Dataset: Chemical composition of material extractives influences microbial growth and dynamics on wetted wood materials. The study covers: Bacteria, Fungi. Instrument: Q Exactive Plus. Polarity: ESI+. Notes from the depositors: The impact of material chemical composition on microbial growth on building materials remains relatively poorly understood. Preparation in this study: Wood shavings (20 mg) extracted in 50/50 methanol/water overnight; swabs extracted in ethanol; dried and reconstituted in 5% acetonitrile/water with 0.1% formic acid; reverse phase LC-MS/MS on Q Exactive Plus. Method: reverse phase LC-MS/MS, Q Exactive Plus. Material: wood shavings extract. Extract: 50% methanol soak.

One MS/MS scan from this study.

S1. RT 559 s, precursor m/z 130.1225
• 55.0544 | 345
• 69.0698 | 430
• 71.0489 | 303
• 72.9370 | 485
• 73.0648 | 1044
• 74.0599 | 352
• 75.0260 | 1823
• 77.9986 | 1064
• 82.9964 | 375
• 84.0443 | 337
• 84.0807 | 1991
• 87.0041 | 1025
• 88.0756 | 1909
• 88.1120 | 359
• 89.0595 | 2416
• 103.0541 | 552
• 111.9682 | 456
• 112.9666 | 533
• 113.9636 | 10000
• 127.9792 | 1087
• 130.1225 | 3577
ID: Ion C7H16NO+, likely [M+H]+ of C7H15NO; structure open. Much of the strong signal is not assigned to this ion.
